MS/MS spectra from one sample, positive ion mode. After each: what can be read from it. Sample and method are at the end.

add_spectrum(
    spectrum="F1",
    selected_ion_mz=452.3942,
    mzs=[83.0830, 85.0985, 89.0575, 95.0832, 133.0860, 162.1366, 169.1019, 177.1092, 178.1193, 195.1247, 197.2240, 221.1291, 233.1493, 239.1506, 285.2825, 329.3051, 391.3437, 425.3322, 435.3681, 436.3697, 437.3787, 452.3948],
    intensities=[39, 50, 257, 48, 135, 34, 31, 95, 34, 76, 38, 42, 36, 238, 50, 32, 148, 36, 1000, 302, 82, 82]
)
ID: Best ion formula, uncertain: C24H54NO6+. A better scan would help confirm this. (p = 0.72). Eluted at 430 s.
Structure candidates for C24H50O6 [M+NH4]+, most likely first: 0.25 CCCCCCCCCCCCCCOCCOCCOCCOCCOCCO | 0.75 not listed
Peaks: 452.3948 C24H54NO6+ precursor | 435.3681 C24H51O6+ (loss of NH3)

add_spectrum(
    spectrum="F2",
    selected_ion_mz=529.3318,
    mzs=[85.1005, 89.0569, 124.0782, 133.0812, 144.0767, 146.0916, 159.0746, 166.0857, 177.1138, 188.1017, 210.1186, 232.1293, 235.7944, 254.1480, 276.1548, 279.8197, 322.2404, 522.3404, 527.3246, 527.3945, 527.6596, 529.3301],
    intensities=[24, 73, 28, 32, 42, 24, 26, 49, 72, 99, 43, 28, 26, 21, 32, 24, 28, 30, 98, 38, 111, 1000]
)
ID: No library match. No confident formula. Small ions: 146.0916 C5H12N3O2+, 85.1005 C6H13+. Eluted at 439 s.

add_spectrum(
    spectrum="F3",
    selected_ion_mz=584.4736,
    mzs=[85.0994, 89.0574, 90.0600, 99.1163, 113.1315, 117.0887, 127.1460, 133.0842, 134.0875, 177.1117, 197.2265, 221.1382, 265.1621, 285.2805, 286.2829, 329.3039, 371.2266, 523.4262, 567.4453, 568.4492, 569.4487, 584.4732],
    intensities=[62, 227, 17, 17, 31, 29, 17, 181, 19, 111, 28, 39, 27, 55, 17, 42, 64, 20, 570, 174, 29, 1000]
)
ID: Tentatively CCCCCCCCCCCCCCOCCOCCOCCOCCOCCOCCOCCOCCO or a related isomer (C30H62O9, [M+NH4]+). A better scan would help confirm this. (p = 0.62). Eluted at 425 s.
Structure candidates for C30H62O9 [M+NH4]+, most likely first: 0.62 CCCCCCCCCCCCCCOCCOCCOCCOCCOCCOCCOCCOCCO | 0.38 not listed
Peaks: 584.4732 C30H66NO9+ precursor | 567.4453 C30H63O9+ (loss of NH3) | 371.2266 C16H35O9+ | 221.1382 C10H21O5+ | 197.2265 C14H29+ | 177.1117 C8H17O4+ | 113.1315 C8H17+

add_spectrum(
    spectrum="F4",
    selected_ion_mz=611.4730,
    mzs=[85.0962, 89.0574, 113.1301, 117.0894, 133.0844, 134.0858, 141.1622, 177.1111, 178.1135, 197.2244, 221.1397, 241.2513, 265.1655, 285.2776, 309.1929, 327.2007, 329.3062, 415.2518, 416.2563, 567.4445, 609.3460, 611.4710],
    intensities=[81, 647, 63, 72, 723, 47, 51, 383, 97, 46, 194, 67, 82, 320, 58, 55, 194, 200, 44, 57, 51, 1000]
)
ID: Best ion formula, uncertain: C32H67O10+. A better scan would help confirm this. Eluted at 425 s.

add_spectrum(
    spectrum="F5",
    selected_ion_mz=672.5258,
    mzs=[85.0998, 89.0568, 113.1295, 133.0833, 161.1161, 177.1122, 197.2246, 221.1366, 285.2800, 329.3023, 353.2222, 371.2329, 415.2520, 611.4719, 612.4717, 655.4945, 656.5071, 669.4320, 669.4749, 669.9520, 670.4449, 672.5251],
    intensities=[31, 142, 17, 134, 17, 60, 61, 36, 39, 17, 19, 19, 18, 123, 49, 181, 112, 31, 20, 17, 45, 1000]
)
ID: Best ion formula, uncertain: C34H74NO11+. A better scan would help confirm this. Eluted at 424 s.

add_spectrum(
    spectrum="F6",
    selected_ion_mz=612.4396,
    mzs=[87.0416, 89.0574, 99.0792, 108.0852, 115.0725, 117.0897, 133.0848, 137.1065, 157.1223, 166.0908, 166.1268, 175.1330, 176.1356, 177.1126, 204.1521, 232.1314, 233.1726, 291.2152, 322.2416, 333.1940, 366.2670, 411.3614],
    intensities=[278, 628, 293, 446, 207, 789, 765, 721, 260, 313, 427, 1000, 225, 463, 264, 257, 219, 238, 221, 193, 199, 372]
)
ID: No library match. No confident formula. Small ions: 157.1223 C9H17O2+, 137.1065 C8H13N2+. Eluted at 434 s.

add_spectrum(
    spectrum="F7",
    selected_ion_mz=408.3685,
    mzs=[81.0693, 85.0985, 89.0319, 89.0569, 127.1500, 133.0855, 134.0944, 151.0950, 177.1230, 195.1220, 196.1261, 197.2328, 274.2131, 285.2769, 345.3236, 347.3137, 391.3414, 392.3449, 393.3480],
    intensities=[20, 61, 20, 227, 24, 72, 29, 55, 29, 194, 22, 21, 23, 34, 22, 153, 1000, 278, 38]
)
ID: Tentatively 2-[2-[2-(2-tetradecoxyethoxy)ethoxy]ethoxy]ethanol, CCCCCCCCCCCCCCOCCOCCOCCOCCO or a related isomer (C22H46O5, [M+NH4]+). A better scan would help confirm this. (p = 0.63). Eluted at 431 s.
Structure candidates for C22H46O5 [M+NH4]+, most likely first: 0.63 2-[2-[2-(2-tetradecoxyethoxy)ethoxy]ethoxy]ethanol, CCCCCCCCCCCCCCOCCOCCOCCOCCO | 0.37 not listed
Peaks: 391.3414 C22H47O5+ (loss of NH3) | 347.3137 C20H43O4+ (loss of C2H7NO) | 195.1220 C8H19O5+

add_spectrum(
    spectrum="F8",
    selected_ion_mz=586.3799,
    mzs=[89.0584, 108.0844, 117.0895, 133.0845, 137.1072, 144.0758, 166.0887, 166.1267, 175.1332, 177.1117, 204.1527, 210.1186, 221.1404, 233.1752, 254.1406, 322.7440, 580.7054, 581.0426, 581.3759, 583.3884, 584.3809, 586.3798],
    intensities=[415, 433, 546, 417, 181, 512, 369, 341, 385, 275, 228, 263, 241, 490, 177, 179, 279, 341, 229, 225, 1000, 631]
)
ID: Best ion formula, uncertain: C27H56NO12+. This spectrum alone may not be enough to confirm it. Eluted at 435 s.

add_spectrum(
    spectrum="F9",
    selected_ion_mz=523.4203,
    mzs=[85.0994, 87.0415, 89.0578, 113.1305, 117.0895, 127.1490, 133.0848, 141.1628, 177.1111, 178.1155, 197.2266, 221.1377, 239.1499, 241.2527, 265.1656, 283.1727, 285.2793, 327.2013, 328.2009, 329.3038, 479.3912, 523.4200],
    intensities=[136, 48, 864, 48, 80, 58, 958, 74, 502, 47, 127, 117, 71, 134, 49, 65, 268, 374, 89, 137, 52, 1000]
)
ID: Best ion formula, uncertain: C28H59O8+. A better scan would help confirm this. (p = 0.88). Eluted at 426 s.
Structure candidates for C28H58O8 [M+H]+, most likely first: 0.31 CCCCCCCCCCCCCCOCCOCCOCCOCCOCCOCCOCCO | 0.03 CC(C)(C)OCCCCCCCCCCCCOCCOCCOCCOCCOCCOCCO | 0.66 not listed
Peaks: 523.4200 C28H59O8+ precursor | 479.3912 C26H55O7+ (loss of C2H4O) | 329.3038 C20H41O3+ | 327.2013 C14H31O8+ | 285.2793 C18H37O2+ | 241.2527 C16H33O+ | 197.2266 C14H29+ | 141.1628 C10H21+

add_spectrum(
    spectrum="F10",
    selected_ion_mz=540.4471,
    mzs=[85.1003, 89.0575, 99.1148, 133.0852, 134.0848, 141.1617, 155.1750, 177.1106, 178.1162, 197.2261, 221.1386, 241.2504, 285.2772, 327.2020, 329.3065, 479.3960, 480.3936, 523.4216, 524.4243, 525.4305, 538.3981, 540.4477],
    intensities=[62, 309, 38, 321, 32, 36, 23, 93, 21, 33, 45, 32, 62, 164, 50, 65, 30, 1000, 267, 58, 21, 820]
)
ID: Best ion formula, uncertain: C28H62NO8+. A better scan would help confirm this. (p = 0.73). Eluted at 427 s.
Structure candidates for C28H58O8 [M+NH4]+, most likely first: 0.24 CCCCCCCCCCCCCCOCCOCCOCCOCCOCCOCCOCCO | 0.76 not listed
Peaks: 540.4477 C28H62NO8+ precursor | 523.4216 C28H59O8+ (loss of NH3) | 327.2020 C14H31O8+ | 285.2772 C18H37O2+ | 85.1003 C6H13+

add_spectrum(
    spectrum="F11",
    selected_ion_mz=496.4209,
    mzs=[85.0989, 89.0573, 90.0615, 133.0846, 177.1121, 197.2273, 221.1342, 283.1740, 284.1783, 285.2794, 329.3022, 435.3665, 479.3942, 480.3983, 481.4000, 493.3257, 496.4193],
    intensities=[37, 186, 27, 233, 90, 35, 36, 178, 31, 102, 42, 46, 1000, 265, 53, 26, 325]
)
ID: Best ion formula, uncertain: C26H58NO7+. A better scan would help confirm this. (p = 0.73). Eluted at 428 s.
Structure candidates for C26H54O7 [M+NH4]+, most likely first: 0.24 3,6,9,12,15,18-Hexaoxadotriacontan-1-ol, CCCCCCCCCCCCCCOCCOCCOCCOCCOCCOCCO | 0.76 not listed
Peaks: 496.4193 C26H58NO7+ precursor | 479.3942 C26H55O7+ (loss of NH3) | 435.3665 C24H51O6+ (loss of C2H7NO) | 283.1740 C12H27O7+

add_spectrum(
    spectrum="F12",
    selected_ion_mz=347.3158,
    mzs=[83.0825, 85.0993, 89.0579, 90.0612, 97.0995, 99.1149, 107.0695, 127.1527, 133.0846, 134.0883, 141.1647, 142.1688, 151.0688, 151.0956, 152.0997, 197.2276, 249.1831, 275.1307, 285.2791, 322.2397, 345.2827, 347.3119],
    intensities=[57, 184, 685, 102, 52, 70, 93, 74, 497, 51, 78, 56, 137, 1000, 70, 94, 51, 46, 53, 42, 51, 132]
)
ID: Composition C20H43O4+; not identified further. A better scan would help confirm this. Eluted at 432 s.

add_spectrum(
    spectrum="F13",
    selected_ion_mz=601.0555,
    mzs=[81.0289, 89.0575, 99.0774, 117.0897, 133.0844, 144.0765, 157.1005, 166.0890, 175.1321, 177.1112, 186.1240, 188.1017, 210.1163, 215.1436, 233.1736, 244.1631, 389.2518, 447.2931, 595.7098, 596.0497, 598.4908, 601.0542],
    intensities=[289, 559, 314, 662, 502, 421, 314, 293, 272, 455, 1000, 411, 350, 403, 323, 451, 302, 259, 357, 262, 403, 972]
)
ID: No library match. No confident formula. Small ions: 157.1005 C12H13+, 144.0765 C5H10N3O2+. Eluted at 434 s.

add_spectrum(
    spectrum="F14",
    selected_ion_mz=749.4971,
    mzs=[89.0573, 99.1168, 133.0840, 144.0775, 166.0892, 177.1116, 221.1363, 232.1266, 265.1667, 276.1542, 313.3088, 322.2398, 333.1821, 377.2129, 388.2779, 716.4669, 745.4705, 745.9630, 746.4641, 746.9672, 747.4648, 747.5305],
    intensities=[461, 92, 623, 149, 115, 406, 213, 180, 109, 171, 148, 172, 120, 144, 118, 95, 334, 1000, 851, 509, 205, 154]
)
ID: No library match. No confident formula. Small ions: 99.1168 C7H15+. Eluted at 440 s.

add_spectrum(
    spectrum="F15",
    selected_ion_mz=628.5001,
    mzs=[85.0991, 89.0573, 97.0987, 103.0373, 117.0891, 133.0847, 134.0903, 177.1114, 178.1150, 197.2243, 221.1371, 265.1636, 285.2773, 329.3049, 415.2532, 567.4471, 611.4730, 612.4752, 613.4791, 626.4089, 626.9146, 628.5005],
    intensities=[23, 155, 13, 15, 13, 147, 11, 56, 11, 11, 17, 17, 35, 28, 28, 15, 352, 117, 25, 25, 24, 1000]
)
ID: C32H70NO10+; most likely C32H66O10 as [M+NH4]+. No structure assigned. A better scan would help confirm this. (p = 0.81). Eluted at 424 s.
Structure candidates for C32H66O10 [M+NH4]+, most likely first: 0.30 CCCCCCCCCCCCCCOCCOCCOCCOCCOCCOCCOCCOCCOCCO | 0.08 CCCCCCCCOCCOCCOCCOCCOCCOCCOCCOCCOCCOCCCCCC | 0.62 not listed
Peaks: 628.5005 C32H70NO10+ precursor | 611.4730 C32H67O10+ (loss of NH3) | 567.4471 C30H63O9+ (loss of C2H7NO) | 415.2532 C18H39O10+ | 329.3049 C20H41O3+ | 285.2773 C18H37O2+ | 265.1636 C12H25O6+ | 221.1371 C10H21O5+ | 177.1114 C8H17O4+ | 133.0847 C6H13O3+
